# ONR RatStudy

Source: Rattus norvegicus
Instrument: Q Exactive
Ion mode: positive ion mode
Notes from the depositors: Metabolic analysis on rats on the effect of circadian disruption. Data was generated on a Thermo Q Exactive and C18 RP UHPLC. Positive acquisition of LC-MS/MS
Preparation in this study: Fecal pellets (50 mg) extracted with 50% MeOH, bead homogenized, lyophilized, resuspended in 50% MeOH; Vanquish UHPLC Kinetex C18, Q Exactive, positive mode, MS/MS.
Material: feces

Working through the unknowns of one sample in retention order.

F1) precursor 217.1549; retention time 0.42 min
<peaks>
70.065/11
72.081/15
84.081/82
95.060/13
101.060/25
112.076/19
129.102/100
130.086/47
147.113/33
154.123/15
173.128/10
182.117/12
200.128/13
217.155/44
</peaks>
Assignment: Tentatively Lys-C4:0, CCCC(=O)NC(CCCCN)C(=O)O or a related isomer (C10H20N2O3, [M+H]+).
Fragment ions: m/z 70.065 C4H8N+; m/z 72.081 C4H10N+; m/z 84.081 C5H10N+; m/z 95.060 C5H7N2+; m/z 101.060 C5H9O2+; m/z 112.076 C6H10NO+; m/z 129.102 C6H13N2O+; m/z 130.086 C6H12NO2+; m/z 147.113 C6H15N2O2+; m/z 154.123 C9H16NO+; m/z 173.128 C8H17N2O2+; m/z 182.117 C10H16NO2+; m/z 200.128 C10H18NO3+; m/z 217.155 C10H21N2O3+ (precursor)

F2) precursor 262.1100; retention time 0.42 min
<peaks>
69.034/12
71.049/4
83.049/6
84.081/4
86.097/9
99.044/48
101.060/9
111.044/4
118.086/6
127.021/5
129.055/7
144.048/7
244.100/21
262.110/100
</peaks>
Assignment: Ion formula probably C11H20NO4S+.
Fragment ions: m/z 69.034 C4H5O+; m/z 71.049 C4H7O+; m/z 83.049 C5H7O+; m/z 84.081 C5H10N+; m/z 86.097 C5H12N+; m/z 99.044 C5H7O2+; m/z 101.060 C5H9O2+; m/z 111.044 C6H7O2+; m/z 118.086 C5H12NO2+; m/z 127.021 C6H7OS+; m/z 129.055 C6H9O3+; m/z 144.048 C6H10NOS+; m/z 244.100 C11H18NO3S+; m/z 262.110 C11H20NO4S+ (precursor)

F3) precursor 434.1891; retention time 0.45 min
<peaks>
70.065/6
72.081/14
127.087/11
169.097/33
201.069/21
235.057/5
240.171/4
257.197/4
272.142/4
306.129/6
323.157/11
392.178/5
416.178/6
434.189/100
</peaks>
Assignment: C17H32N5O4S2+; most likely C17H31N5O4S2 as [M+H]+. No structure assigned. Class: Carboxylic acids and derivatives.
Fragment ions: m/z 70.065 C4H8N+; m/z 72.081 C4H10N+; m/z 127.087 C6H11N2O+; m/z 169.097 C8H13N2O2+; m/z 240.171 C12H22N3O2+; m/z 257.197 C12H25N4O2+; m/z 272.142 C12H22N3O2S+; m/z 306.129 C12H24N3O2S2+; m/z 323.157 C12H27N4O2S2+; m/z 392.178 C15H30N5O3S2+; m/z 416.178 C17H30N5O3S2+; m/z 434.189 C17H32N5O4S2+ (precursor)

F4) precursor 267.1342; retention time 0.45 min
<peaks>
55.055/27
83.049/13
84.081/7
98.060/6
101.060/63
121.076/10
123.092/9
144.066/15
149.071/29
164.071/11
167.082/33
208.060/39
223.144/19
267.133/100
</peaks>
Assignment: Ion formula probably C13H19N2O4+. Another ion of the same compound would help confirm this.
Fragment ions: m/z 55.055 C4H7+; m/z 83.049 C5H7O+; m/z 84.081 C5H10N+; m/z 98.060 C5H8NO+; m/z 101.060 C5H9O2+; m/z 121.076 C7H9N2+; m/z 123.092 C7H11N2+; m/z 144.066 C6H10NO3+; m/z 149.071 C8H9N2O+; m/z 164.071 C9H10NO2+; m/z 167.082 C8H11N2O2+; m/z 208.060 C10H10NO4+; m/z 223.144 C12H19N2O2+; m/z 267.133 C13H19N2O4+ (precursor)

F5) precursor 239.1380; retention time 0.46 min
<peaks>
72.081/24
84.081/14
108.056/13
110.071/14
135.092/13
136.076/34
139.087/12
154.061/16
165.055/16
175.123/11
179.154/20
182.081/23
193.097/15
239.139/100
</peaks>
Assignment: [M+H]+ of C12H18N2O3; best candidate, uncertain: NCCCNC(Cc1ccc(O)cc1)C(=O)O. A better scan would help confirm this.
Fragment ions: m/z 72.081 C4H10N+; m/z 84.081 C5H10N+; m/z 135.092 C8H11N2+; m/z 136.076 C8H10NO+; m/z 139.087 C7H11N2O+; m/z 165.055 C9H9O3+; m/z 175.123 C11H15N2+; m/z 182.081 C9H12NO3+; m/z 193.097 C10H13N2O2+; m/z 239.139 C12H19N2O3+ (precursor)
Candidates for C12H18N2O3 [M+H]+, with the chance of each: NCCCNC(Cc1ccc(O)cc1)C(=O)O, p=0.67; none of these, p=0.33

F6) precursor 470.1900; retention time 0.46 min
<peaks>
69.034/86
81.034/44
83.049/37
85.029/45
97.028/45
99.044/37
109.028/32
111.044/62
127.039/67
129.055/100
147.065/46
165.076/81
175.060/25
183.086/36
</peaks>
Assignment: Low-mass fragments fit 85.029 C4H5O2+, 69.034 C4H5O+.

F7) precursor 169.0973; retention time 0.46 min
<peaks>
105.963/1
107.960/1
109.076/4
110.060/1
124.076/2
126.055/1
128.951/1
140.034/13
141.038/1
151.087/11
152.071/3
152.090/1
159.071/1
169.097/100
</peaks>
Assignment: C8H13N2O2+; most likely C8H12N2O2 as [M+H]+. No structure assigned.
Fragment ions: m/z 109.076 C6H9N2+; m/z 110.060 C6H8NO+; m/z 124.076 C7H10NO+; m/z 126.055 C6H8NO2+; m/z 151.087 C8H11N2O+; m/z 152.071 C8H10NO2+; m/z 169.097 C8H13N2O2+ (precursor)

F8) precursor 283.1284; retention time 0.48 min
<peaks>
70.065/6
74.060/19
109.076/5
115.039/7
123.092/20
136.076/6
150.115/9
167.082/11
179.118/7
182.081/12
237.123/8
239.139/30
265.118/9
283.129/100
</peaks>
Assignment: Likely Thr-Tyr, CC(O)C(N)C(=O)NC(Cc1ccc(O)cc1)C(=O)O or a close isomer (C13H18N2O5, [M+H]+). Class: Carboxylic acids and derivatives.
Fragment ions: m/z 70.065 C4H8N+; m/z 74.060 C3H8NO+; m/z 109.076 C6H9N2+; m/z 115.039 C5H7O3+; m/z 123.092 C7H11N2+; m/z 136.076 C8H10NO+; m/z 150.115 C9H14N2+•; m/z 167.082 C8H11N2O2+; m/z 179.118 C10H15N2O+; m/z 182.081 C9H12NO3+; m/z 237.123 C12H17N2O3+; m/z 239.139 C12H19N2O3+; m/z 265.118 C13H17N2O4+; m/z 283.129 C13H19N2O5+ (precursor)
Candidates for C13H18N2O5 [M+H]+, with the chance of each: Thr-Tyr, CC(O)C(N)C(=O)NC(Cc1ccc(O)cc1)C(=O)O, p=0.72; none of these, p=0.28

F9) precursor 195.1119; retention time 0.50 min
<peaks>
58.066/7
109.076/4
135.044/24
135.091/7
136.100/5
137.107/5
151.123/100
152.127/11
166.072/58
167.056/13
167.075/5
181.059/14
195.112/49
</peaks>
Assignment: C10H15N2O2+; most likely C10H14N2O2 as [M+H]+. No structure assigned. A better scan would help confirm this.
Fragment ions: m/z 58.066 C3H8N+; m/z 109.076 C6H9N2+; m/z 135.044 C8H7O2+; m/z 135.091 C8H11N2+; m/z 137.107 C8H13N2+; m/z 151.123 C9H15N2+; m/z 195.112 C10H15N2O2+ (precursor)

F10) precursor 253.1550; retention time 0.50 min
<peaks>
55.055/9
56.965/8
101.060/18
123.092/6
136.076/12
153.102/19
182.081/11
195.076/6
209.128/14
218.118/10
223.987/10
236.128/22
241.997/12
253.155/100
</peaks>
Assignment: [M+H]+ of C13H20N2O3; best candidate, uncertain: NCCCCNC(Cc1ccc(O)cc1)C(=O)O.
Fragment ions: m/z 55.055 C4H7+; m/z 101.060 C5H9O2+; m/z 123.092 C7H11N2+; m/z 136.076 C8H10NO+; m/z 153.102 C8H13N2O+; m/z 182.081 C9H12NO3+; m/z 195.076 C9H11N2O3+; m/z 209.128 C11H17N2O2+; m/z 218.118 C13H16NO2+; m/z 236.128 C13H18NO3+; m/z 253.155 C13H21N2O3+ (precursor)
Candidates for C13H20N2O3 [M+H]+, with the chance of each: NCCCCNC(Cc1ccc(O)cc1)C(=O)O, p=0.67; none of these, p=0.33

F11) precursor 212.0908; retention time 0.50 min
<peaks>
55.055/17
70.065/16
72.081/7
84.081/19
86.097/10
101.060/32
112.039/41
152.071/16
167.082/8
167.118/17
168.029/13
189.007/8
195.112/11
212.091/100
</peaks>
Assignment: C10H14NO4+; most likely C10H13NO4 as [M+H]+. No structure assigned.
Fragment ions: m/z 55.055 C4H7+; m/z 70.065 C4H8N+; m/z 72.081 C4H10N+; m/z 84.081 C5H10N+; m/z 101.060 C5H9O2+; m/z 112.039 C5H6NO2+; m/z 152.071 C8H10NO2+; m/z 168.029 C7H6NO4+; m/z 212.091 C10H14NO4+ (precursor)

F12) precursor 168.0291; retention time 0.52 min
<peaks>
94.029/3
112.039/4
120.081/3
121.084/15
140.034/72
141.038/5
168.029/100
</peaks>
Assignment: [M+H]+ of C7H5NO4; best candidate, uncertain: 2,6-Pyridinedicarboxylic acid, O=C(O)c1cccc(C(=O)O)n1. Class: Pyridines and derivatives.
Fragment ions: m/z 94.029 C5H4NO+; m/z 112.039 C5H6NO2+; m/z 140.034 C6H6NO3+; m/z 168.029 C7H6NO4+ (precursor)
Candidates for C7H5NO4 [M+H]+, with the chance of each: 2,6-Pyridinedicarboxylic acid, O=C(O)c1cccc(C(=O)O)n1, p=0.51; 6-formyl-5-hydroxypyridine-2-carboxylic acid, O=Cc1nc(C(=O)O)ccc1O, p=0.05; 6-formyl-4-oxo-1H-pyridine-2-carboxylic acid, O=Cc1cc(=O)cc(C(=O)O)[nH]1, p=0.03; none of these, p=0.41

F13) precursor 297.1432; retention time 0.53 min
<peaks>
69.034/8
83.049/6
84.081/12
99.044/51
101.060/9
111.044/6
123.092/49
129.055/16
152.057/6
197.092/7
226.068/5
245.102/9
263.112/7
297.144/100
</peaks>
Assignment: Ion formula probably C14H21N2O5+. A better scan would help confirm this.
Fragment ions: m/z 69.034 C4H5O+; m/z 83.049 C5H7O+; m/z 84.081 C5H10N+; m/z 99.044 C5H7O2+; m/z 101.060 C5H9O2+; m/z 111.044 C6H7O2+; m/z 123.092 C7H11N2+; m/z 129.055 C6H9O3+; m/z 197.092 C9H13N2O3+; m/z 297.144 C14H21N2O5+ (precursor)

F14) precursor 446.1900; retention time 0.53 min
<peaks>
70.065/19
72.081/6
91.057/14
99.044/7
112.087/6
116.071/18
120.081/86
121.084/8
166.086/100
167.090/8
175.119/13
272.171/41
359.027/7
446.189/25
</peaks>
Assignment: C17H28N5O9+; most likely C17H27N5O9 as [M+H]+. No structure assigned. A better scan would help confirm this.
Fragment ions: m/z 70.065 C4H8N+; m/z 72.081 C4H10N+; m/z 99.044 C5H7O2+; m/z 112.087 C5H10N3+; m/z 116.071 C5H10NO2+; m/z 120.081 C8H10N+; m/z 166.086 C9H12NO2+; m/z 175.119 C6H15N4O2+; m/z 272.171 C11H22N5O3+; m/z 446.189 C17H28N5O9+ (precursor)

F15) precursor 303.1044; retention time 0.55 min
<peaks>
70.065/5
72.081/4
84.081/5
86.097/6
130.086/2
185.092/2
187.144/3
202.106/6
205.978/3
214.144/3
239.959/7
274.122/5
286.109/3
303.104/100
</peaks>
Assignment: Low-mass fragments fit 86.097 C5H12N+, 84.081 C5H10N+, 72.081 C4H10N+, 70.065 C4H8N+.

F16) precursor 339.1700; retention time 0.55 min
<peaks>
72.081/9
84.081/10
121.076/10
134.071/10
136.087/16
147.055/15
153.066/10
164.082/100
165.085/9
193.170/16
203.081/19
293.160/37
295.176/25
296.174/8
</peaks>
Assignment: Low-mass fragments fit 121.076 C7H9N2+, 84.081 C5H10N+, 72.081 C4H10N+.

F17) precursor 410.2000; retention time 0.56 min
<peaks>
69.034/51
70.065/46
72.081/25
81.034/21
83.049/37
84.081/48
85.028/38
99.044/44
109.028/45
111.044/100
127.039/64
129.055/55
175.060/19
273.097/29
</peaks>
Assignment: C16H29N5NaO6+; most likely C16H29N5O6 as [M+Na]+. No structure assigned. Another ion of the same compound would help confirm this.
Fragment ions: m/z 69.034 C4H5O+; m/z 70.065 C4H8N+; m/z 72.081 C4H10N+; m/z 81.034 C5H5O+; m/z 83.049 C5H7O+; m/z 84.081 C5H10N+; m/z 85.028 C4H5O2+; m/z 99.044 C5H7O2+; m/z 109.028 C6H5O2+; m/z 111.044 C6H7O2+; m/z 127.039 C6H7O3+; m/z 129.055 C6H9O3+

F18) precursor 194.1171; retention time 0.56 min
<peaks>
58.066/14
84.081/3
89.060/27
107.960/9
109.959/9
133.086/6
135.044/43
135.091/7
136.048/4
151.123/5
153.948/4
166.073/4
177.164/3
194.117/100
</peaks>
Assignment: C11H16NO2+; most likely C11H15NO2 as [M+H]+. No structure assigned.
Fragment ions: m/z 58.066 C3H8N+; m/z 84.081 C5H10N+; m/z 135.044 C8H7O2+; m/z 194.117 C11H16NO2+ (precursor)

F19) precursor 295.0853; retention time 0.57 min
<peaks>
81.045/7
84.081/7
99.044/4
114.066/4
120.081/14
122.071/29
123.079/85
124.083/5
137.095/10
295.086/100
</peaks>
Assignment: C12H15N4O3S+; most likely C12H14N4O3S as [M+H]+. No structure assigned.
Fragment ions: m/z 81.045 C4H5N2+; m/z 84.081 C5H10N+; m/z 99.044 C5H7O2+; m/z 114.066 C4H8N3O+; m/z 120.081 C8H10N+; m/z 122.071 C6H8N3+; m/z 123.079 C6H9N3+•; m/z 137.095 C7H11N3+•; m/z 295.086 C12H15N4O3S+ (precursor)
Candidates for C12H14N4O3S [M+H]+, with the chance of each: Cc1ncc(Cn2c(C)c(CC(=O)O)sc2=O)c(N)n1 (in silico), p=0.13; none of these, p=0.87

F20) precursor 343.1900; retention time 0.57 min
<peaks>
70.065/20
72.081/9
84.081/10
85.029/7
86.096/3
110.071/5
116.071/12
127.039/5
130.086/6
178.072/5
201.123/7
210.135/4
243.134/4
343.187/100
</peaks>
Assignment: Low-mass fragments fit 116.071 C5H10NO2+, 86.096 C5H12N+, 85.029 C4H5O2+, 84.081 C5H10N+, 72.081 C4H10N+, 70.065 C4H8N+.

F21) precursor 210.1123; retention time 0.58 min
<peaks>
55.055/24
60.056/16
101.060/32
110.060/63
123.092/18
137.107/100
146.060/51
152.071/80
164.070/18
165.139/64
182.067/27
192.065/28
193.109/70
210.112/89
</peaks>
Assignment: C11H16NO3+; most likely C11H15NO3 as [M+H]+. No structure assigned.
Fragment ions: m/z 55.055 C4H7+; m/z 101.060 C5H9O2+; m/z 110.060 C6H8NO+; m/z 146.060 C9H8NO+; m/z 152.071 C8H10NO2+; m/z 164.070 C9H10NO2+; m/z 193.109 C11H15NO2+•; m/z 210.112 C11H16NO3+ (precursor)

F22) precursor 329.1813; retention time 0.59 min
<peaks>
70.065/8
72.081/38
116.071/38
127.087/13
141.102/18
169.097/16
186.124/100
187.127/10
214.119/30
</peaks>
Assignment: Tentatively Asn-Val-Pro, CC(C)C(NC(=O)C(N)CC(N)=O)C(=O)N1CCCC1C(=O)O or a related isomer (C14H24N4O5, [M+H]+).
Fragment ions: m/z 70.065 C4H8N+; m/z 72.081 C4H10N+; m/z 116.071 C5H10NO2+; m/z 127.087 C6H11N2O+; m/z 141.102 C7H13N2O+; m/z 169.097 C8H13N2O2+; m/z 186.124 C8H16N3O2+; m/z 214.119 C9H16N3O3+
Candidates for C14H24N4O5 [M+H]+, with the chance of each: Asn-Val-Pro, CC(C)C(NC(=O)C(N)CC(N)=O)C(=O)N1CCCC1C(=O)O, p=0.61; none of these, p=0.39

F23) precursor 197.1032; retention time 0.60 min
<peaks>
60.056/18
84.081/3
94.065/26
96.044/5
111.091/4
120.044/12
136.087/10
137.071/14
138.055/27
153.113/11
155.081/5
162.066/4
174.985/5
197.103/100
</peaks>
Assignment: Ion formula probably C8H13N4O2+.
Fragment ions: m/z 84.081 C5H10N+; m/z 94.065 C6H8N+; m/z 96.044 C5H6NO+; m/z 111.091 C6H11N2+; m/z 120.044 C7H6NO+; m/z 136.087 C7H10N3+; m/z 137.071 C7H9N2O+; m/z 138.055 C7H8NO2+; m/z 153.113 C7H13N4+; m/z 155.081 C7H11N2O2+; m/z 162.066 C8H8N3O+; m/z 197.103 C8H13N4O2+ (precursor)

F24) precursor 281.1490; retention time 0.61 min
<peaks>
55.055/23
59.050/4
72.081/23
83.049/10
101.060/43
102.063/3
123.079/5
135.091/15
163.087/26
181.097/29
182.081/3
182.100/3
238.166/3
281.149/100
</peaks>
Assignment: C14H21N2O4+; most likely C14H20N2O4 as [M+H]+. No structure assigned. A better scan would help confirm this.
Fragment ions: m/z 55.055 C4H7+; m/z 59.050 C3H7O+; m/z 72.081 C4H10N+; m/z 83.049 C5H7O+; m/z 101.060 C5H9O2+; m/z 135.091 C8H11N2+; m/z 163.087 C9H11N2O+; m/z 181.097 C9H13N2O2+; m/z 182.081 C9H12NO3+; m/z 281.149 C14H21N2O4+ (precursor)
Candidates for C14H20N2O4 [M+H]+, with the chance of each: Val-Tyr, CC(C)C(N)C(=O)NC(Cc1ccc(O)cc1)C(=O)O, p=0.09; CCCC(N)C(=O)NC(Cc1ccc(O)cc1)C(=O)O, p=0.04; none of these, p=0.87

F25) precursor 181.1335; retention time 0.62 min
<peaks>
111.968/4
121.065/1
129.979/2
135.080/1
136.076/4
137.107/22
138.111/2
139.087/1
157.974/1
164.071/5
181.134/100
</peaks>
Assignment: Ion formula probably C10H17N2O+.
Fragment ions: m/z 121.065 C8H9O+; m/z 135.080 C9H11O+; m/z 136.076 C8H10NO+; m/z 137.107 C8H13N2+; m/z 139.087 C7H11N2O+; m/z 181.134 C10H17N2O+ (precursor)

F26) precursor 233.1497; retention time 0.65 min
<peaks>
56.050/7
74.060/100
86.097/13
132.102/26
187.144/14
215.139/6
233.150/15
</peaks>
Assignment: C10H21N2O4+; most likely C10H20N2O4 as [M+H]+. No structure assigned. Class: Carboxylic acids and derivatives.
Fragment ions: m/z 56.050 C3H6N+; m/z 74.060 C3H8NO+; m/z 86.097 C5H12N+; m/z 132.102 C6H14NO2+; m/z 187.144 C9H19N2O2+; m/z 215.139 C10H19N2O3+; m/z 233.150 C10H21N2O4+ (precursor)
Candidates for C10H20N2O4 [M+H]+, with the chance of each: Threonylleucine, CC(C)CC(NC(=O)C(N)C(C)O)C(=O)O, p=0.30; Thr-Ile, CCC(C)C(NC(=O)C(N)C(C)O)C(=O)O, p=0.10; none of these, p=0.60

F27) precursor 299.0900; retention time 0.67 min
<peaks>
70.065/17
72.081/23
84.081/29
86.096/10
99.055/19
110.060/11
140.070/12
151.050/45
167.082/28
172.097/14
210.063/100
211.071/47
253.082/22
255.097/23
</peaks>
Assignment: Low-mass fragments fit 99.055 C4H7N2O+, 86.096 C5H12N+, 84.081 C5H10N+, 72.081 C4H10N+, 70.065 C4H8N+.

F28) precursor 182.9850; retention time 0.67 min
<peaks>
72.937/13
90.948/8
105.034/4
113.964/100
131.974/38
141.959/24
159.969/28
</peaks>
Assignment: Likely inorganic or metal-containing ion.

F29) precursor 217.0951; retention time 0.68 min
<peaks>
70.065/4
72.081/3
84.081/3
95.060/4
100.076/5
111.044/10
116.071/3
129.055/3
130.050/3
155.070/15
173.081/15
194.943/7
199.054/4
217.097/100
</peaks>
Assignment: Low-mass fragments fit 130.050 C5H8NO3+, 116.071 C5H10NO2+, 95.060 C5H7N2+, 84.081 C5H10N+, 72.081 C4H10N+, 70.065 C4H8N+.
